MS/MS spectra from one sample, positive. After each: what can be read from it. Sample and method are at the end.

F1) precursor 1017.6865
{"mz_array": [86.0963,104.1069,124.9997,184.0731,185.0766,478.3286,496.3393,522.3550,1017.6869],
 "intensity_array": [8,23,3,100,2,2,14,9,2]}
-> Small ions: 104.1069 C5H14NO+, 86.0963 C5H12N+. It comes off at 390 s.

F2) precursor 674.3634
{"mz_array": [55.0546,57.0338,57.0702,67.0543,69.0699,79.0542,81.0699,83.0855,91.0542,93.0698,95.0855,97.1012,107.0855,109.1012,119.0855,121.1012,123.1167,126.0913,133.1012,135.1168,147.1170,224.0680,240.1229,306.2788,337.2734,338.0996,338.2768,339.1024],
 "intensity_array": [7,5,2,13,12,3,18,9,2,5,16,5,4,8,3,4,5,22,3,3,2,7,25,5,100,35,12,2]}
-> Small ions: 126.0913 C7H12NO+, 109.1012 C8H13+, 97.1012 C7H13+, 95.0855 C7H11+, 83.0855 C6H11+, 81.0699 C6H9+, 69.0699 C5H9+, 67.0543 C5H7+, 55.0546 C4H7+. It comes off at 391 s.

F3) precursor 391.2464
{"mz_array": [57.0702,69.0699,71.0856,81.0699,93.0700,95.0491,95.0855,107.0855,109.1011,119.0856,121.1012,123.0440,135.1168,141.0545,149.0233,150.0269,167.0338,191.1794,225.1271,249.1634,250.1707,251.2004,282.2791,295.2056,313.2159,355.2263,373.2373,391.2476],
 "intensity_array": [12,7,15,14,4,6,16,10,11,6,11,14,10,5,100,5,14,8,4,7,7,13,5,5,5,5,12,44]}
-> Ion C23H35O5+, likely [M+H]+ of C23H34O5; structure open. This scan alone may not settle the call. Confidence 0.74. It comes off at 394 s.
Annotated peaks: 57.0702 C4H9+; 69.0699 C5H9+; 71.0856 C5H11+; 81.0699 C6H9+; 93.0700 C7H9+; 95.0491 C6H7O+; 95.0855 C7H11+; 107.0855 C8H11+; 109.1011 C8H13+; 119.0856 C9H11+; 121.1012 C9H13+; 123.0440 C7H7O2+; 135.1168 C10H15+; 141.0545 C7H9O3+; 149.0233 C8H5O3+; 167.0338 C8H7O4+; 191.1794 C14H23+; 251.2004 C16H27O2+; 295.2056 C21H27O+; 313.2159 C21H29O2+; 355.2263 C23H31O3+; 373.2373 C23H33O4+; 391.2476 C23H35O5+ precursor
Ranked candidates for C23H34O5 [M+H]+: ALFADOLONE (aDOLONE) ACETATE, BP STANDARD, CC(=O)OCC(=O)C1CCC2C3CCC4CC(O)CCC4(C)C3C(=O)CC12C (11%); CC(=O)OCC(C)CCCC(C)C1=CCC2(C)OC3=C(CC12)C(=O)C(O)CC3 (3%); 2H-(2E)-tricycloalternarene 12a, CC(=O)OCC(C)CCCC(C)C1=CCC2(C)OC3=C(CC12)C(=O)CCC3O (3%); none of these (83%)

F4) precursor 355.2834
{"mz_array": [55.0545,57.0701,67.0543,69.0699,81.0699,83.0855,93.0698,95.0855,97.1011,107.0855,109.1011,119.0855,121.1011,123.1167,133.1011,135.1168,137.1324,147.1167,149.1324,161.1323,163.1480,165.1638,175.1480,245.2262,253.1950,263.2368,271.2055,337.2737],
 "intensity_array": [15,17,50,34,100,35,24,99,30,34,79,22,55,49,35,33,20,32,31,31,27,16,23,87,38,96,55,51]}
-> Ion C21H39O4+, likely [M+H]+ of C21H38O4; structure open. Confidence 0.96. It comes off at 396 s.
Annotated peaks: 55.0545 C4H7+; 57.0701 C4H9+; 67.0543 C5H7+; 69.0699 C5H9+; 81.0699 C6H9+; 83.0855 C6H11+; 93.0698 C7H9+; 95.0855 C7H11+; 97.1011 C7H13+; 107.0855 C8H11+; 109.1011 C8H13+; 119.0855 C9H11+; 121.1011 C9H13+; 123.1167 C9H15+; 133.1011 C10H13+; 135.1168 C10H15+; 137.1324 C10H17+; 147.1167 C11H15+; 149.1324 C11H17+; 161.1323 C12H17+; 163.1480 C12H19+; 165.1638 C12H21+; 175.1480 C13H19+; 245.2262 C18H29+; 253.1950 C19H25+; 263.2368 C18H31O+; 271.2055 C19H27O+; 337.2737 C21H37O3+

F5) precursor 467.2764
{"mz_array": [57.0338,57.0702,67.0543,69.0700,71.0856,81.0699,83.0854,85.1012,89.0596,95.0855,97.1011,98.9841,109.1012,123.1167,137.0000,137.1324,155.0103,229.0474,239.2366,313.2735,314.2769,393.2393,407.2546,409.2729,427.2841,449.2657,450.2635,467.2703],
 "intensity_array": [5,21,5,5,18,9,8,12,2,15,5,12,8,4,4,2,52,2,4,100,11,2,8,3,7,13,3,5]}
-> Best ion formula, uncertain: C22H44O8P+. Class: Glycerophospholipids. Confidence 0.68. It comes off at 397 s.
Annotated peaks: 57.0338 C3H5O+; 57.0702 C4H9+; 67.0543 C5H7+; 69.0700 C5H9+; 71.0856 C5H11+; 81.0699 C6H9+; 83.0854 C6H11+; 85.1012 C6H13+; 95.0855 C7H11+; 97.1011 C7H13+; 98.9841 H4O4P+; 109.1012 C8H13+; 155.0103 C3H8O5P+; 239.2366 C16H31O+; 313.2735 C19H37O3+; 407.2546 C20H40O6P+; 449.2657 C22H42O7P+

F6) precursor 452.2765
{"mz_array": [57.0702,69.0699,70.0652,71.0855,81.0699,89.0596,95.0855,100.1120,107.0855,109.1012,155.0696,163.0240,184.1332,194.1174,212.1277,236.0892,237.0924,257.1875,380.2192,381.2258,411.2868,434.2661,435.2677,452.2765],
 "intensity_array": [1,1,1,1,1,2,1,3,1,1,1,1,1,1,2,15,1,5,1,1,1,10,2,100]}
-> Likely Antibiotic PF 1052, CCC(C)C1C(=O)C(=C(O)C2C3C(C)CC(C)CC3C=CC2C2(C)OC2C)C(=O)N1C or a close isomer (C26H39NO4, [M+Na]+). Confidence 0.78. It comes off at 398 s.
Annotated peaks: 57.0702 C4H9+; 69.0699 C5H9+; 70.0652 C4H8N+; 81.0699 C6H9+; 95.0855 C7H11+; 100.1120 C6H14N+; 107.0855 C8H11+; 109.1012 C8H13+; 184.1332 C10H18NO2+; 194.1174 C11H16NO2+; 212.1277 C11H18NO3+; 236.0892 C10H15NNaO4+; 257.1875 C16H26NaO+; 380.2192 C22H31NNaO3+; 434.2661 C26H37NNaO3+; 452.2765 C26H39NNaO4+ precursor
Ranked candidates for C26H39NO4 [M+Na]+: Antibiotic PF 1052, CCC(C)C1C(=O)C(=C(O)C2C3C(C)CC(C)CC3C=CC2C2(C)OC2C)C(=O)N1C (31%); CC(C)CC1C(=O)C(=C(O)C2C3C(C)CC(C)CC3C=CC2C2(C)OC2C)C(=O)N1C (4%); Myceliothermophin F, CC=C(C)C1C(C)=CC2(C)CC(C)(O)CCC2C1C(=O)C1=CC(O)(CC(C)C)NC1=O (3%); none of these (62%)

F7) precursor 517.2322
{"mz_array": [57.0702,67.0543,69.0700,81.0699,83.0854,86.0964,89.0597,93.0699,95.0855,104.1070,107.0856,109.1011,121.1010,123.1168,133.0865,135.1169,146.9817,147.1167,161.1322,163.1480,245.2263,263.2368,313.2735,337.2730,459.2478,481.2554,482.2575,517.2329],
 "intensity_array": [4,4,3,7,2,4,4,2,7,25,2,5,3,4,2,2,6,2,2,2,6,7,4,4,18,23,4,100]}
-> Losses from the precursor: HCl to 481.2554. Small ions: 163.1480 C12H19+, 161.1322 C12H17+, 147.1167 C11H15+, 135.1169 C10H15+, 133.0865 C6H13O3+, 123.1168 C9H15+, 121.1010 C9H13+, 109.1011 C8H13+, 107.0856 C8H11+, 104.1070 C5H14NO+, 95.0855 C7H11+, 93.0699 C7H9+, 89.0597 C4H9O2+, 86.0964 C5H12N+, 83.0854 C6H11+, 81.0699 C6H9+, 69.0700 C5H9+, 67.0543 C5H7+, 57.0702 C4H9+. It comes off at 399 s.

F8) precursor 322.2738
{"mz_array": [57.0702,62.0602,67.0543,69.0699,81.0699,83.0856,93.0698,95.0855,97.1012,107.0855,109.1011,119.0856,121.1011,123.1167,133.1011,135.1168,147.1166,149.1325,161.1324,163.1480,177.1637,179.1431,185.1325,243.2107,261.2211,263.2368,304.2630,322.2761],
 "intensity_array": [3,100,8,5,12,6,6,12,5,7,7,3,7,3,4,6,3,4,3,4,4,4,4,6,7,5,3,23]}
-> Tentatively the lipid NAE 18:3 (C20H35NO2, [M+H]+). Confidence 0.97. It comes off at 399 s.
Annotated peaks: 62.0602 C2H8NO+; 67.0543 C5H7+; 69.0699 C5H9+; 81.0699 C6H9+; 83.0856 C6H11+; 93.0698 C7H9+; 95.0855 C7H11+; 97.1012 C7H13+; 107.0855 C8H11+; 109.1011 C8H13+; 121.1011 C9H13+; 135.1168 C10H15+; 149.1325 C11H17+; 163.1480 C12H19+; 243.2107 C18H27+; 261.2211 C18H29O+; 263.2368 C18H31O+; 322.2761 C20H36NO2+ precursor

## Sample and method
Sample origin: Alternaria
Mass spectrometer: Q Exactive
Study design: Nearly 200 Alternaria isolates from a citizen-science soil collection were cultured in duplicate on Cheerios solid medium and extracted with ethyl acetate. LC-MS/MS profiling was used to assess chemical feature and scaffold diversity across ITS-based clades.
Material: fungal culture extract
Extract: ethyl acetate
Time: 3 weeks
Method: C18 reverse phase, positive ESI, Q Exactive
Project: Chemical and Genetic Fungal Diversity
